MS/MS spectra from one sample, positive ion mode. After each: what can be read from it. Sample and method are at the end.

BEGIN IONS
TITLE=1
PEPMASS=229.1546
142.086 100 C7H12NO2+ loss of C4H9NO
229.154 91 precursor
70.067 17 C4H8N+ loss of C7H13NO3
110.072 14
114.054 12 C5H8NO2+ loss of C6H13NO
143.089 8
156.074 6
124.075 5
116.071 4
170.083 4
86.098 4
154.942 4
84.046 3
136.932 3
END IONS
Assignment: [M]+ of C11H21N2O3; best candidate, uncertain: Tmap, CC(C(=O)N1CCCC1C(=O)[O-])[N+](C)(C)C. Observed at 23 s.
Chance of each structure: Tmap, CC(C(=O)N1CCCC1C(=O)[O-])[N+](C)(C)C as [M]+: 0.66 | C[N+](C)(C)CCC(=O)N1CCCC1C(=O)O as [M]+ (in silico): 0.03 | not listed: 0.31

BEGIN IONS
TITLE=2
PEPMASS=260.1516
84.081 100 C5H10N+ loss of C7H12O5
129.102 74
86.097 36 C5H12N+ loss of C7H10O5
213.086 27
205.098 23
84.045 19 C4H6NO+ loss of C8H16O4
150.057 19
177.102 14
167.081 13
149.105 11
240.133 9
146.129 9
133.033 8
104.054 8
END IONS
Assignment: Tentative composition C12H22NO5+. The call may need more than this one scan. Observed at 32 s.

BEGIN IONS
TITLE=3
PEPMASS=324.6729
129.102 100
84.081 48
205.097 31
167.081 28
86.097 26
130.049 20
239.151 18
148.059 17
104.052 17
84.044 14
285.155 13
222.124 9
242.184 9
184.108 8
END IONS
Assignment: By mass alone: 86.097 C5H12N+, 84.081 C5H10N+. Possible markers: 86.097 (leucine or isoleucine immonium), 84.081 (lysine or pipecolate immonium). Observed at 36 s.

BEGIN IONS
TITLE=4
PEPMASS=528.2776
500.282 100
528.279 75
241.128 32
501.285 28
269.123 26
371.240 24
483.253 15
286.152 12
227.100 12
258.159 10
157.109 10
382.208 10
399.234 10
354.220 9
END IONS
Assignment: Ranked ion formulas (unconfirmed): C25H42N3O7S+ (score 0.19, explains 87%). Losses from the precursor: CO to 500.282, CH3NO to 483.253. Observed at 37 s.

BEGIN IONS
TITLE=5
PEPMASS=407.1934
292.129 100 C14H18N3O4+ loss of C5H9NO2
115.087 57 C5H11N2O+
247.108 51 C13H15N2O3+ loss of C6H12N2O3
293.113 49 C14H17N2O5+ loss of C5H10N2O
182.081 47
198.123 44 C9H16N3O2+
136.076 41 C8H10NO+
226.118 39
70.066 38 C4H8N+
101.072 20 C4H9N2O+
165.052 19 C4H9N2O5+
407.191 14 precursor
310.139 13 C14H20N3O5+ loss of C5H7NO
84.044 12 C4H6NO+
END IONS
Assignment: Likely Pro-Gln-Tyr, NC(=O)CCC(NC(=O)C1CCCN1)C(=O)NC(Cc1ccc(O)cc1)C(=O)O or a close isomer (C19H26N4O6, [M+H]+). Observed at 43 s.
Chance of each structure for C19H26N4O6 [M+H]+: Pro-Gln-Tyr, NC(=O)CCC(NC(=O)C1CCCN1)C(=O)NC(Cc1ccc(O)cc1)C(=O)O: 0.78 | not listed: 0.22

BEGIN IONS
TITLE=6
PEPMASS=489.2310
244.092 100
216.098 96
226.082 45
359.120 44 C13H19N4O8+ loss of C6H14N2O
199.072 43 C8H11N2O4+
212.091 42
157.061 36 C6H9N2O3+
246.144 32
227.065 32
229.118 29
102.055 28 C4H8NO2+
187.107 26
171.076 25 C7H11N2O3+
166.086 21
END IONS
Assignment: [M+H]+ of C19H32N6O9; a weak lead is CCC(C)C(NC(=O)C(CC(N)=O)NC(=O)C(CCC(=O)O)NC(=O)C(N)CC(N)=O)C(=O)O or something close to it. Observed at 60 s.
Chance of each structure for C19H32N6O9 [M+H]+: CCC(C)C(NC(=O)C(CC(N)=O)NC(=O)C(CCC(=O)O)NC(=O)C(N)CC(N)=O)C(=O)O: 0.25 | CC(C)CC(NC(=O)C(CC(N)=O)NC(=O)C(CCC(=O)O)NC(=O)C(N)CC(N)=O)C(=O)O (in silico): 0.08 | not listed: 0.67

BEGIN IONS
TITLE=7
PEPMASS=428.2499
183.149 100 C10H19N2O+
200.104 64 C8H14N3O3+
201.087 60
218.113 27 C8H16N3O4+
184.153 15
70.066 15 C4H8N+
211.143 14
86.097 13 C5H12N+
242.148 12 C6H20N5O5+ loss of C13H14O
202.093 9 C6H12N5O3+
101.071 8 C4H9N2O+
339.203 8 C16H27N4O4+ loss of C3H7NO2
155.082 7 C7H11N2O2+
428.252 6 precursor
END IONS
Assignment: [M+H]+ of C19H33N5O6; a weak lead is CC(C)CC(NC(=O)C1CCCN1)C(=O)NC(CCC(N)=O)C(=O)NC(C)C(=O)O or something close to it. Likely class: Polypeptides. This scan alone may not settle the call. Observed at 60 s.
Chance of each structure for C19H33N5O6 [M+H]+: CC(C)CC(NC(=O)C1CCCN1)C(=O)NC(CCC(N)=O)C(=O)NC(C)C(=O)O: 0.26 | CCC(C)C(NC(=O)C1CCCN1)C(=O)NC(CCC(N)=O)C(=O)NC(C)C(=O)O: 0.21 | not listed: 0.53

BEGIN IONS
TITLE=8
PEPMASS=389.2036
129.066 100 C5H9N2O2+
84.045 51 C4H6NO+
243.134 51 C11H19N2O4+ loss of C5H10N2O3
197.129 41 C10H17N2O2+ loss of C6H12N2O5
212.103 31 C9H14N3O3+ loss of C7H15NO4
242.149 30
132.102 29 C6H14NO2+
102.056 28 C4H8NO2+
240.098 27 C10H14N3O4+ loss of C6H15NO3
167.081 23 C8H11N2O2+
147.076 21 C5H11N2O3+
195.076 20 C9H11N2O3+ loss of C7H18N2O4
86.096 15 C5H12N+
258.108 10 C10H16N3O5+ loss of C6H13NO2
END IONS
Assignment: [M+H]+ of C16H28N4O7; a weak lead is Glu-Gln-Leu, CC(C)CC(NC(=O)C(CCC(N)=O)NC(=O)C(N)CCC(=O)O)C(=O)O or something close to it. Observed at 63 s.
Chance of each structure for C16H28N4O7 [M+H]+: Glu-Gln-Leu, CC(C)CC(NC(=O)C(CCC(N)=O)NC(=O)C(N)CCC(=O)O)C(=O)O: 0.24 | Glu-Gln-Ile, CCC(C)C(NC(=O)C(CCC(N)=O)NC(=O)C(N)CCC(=O)O)C(=O)O: 0.06 | Gln-Glu-Leu, CC(C)CC(NC(=O)C(CCC(=O)O)NC(=O)C(N)CCC(N)=O)C(=O)O: 0.03 | not listed: 0.67

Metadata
Organism or sample type: Mus musculus
Instrument: impact
Run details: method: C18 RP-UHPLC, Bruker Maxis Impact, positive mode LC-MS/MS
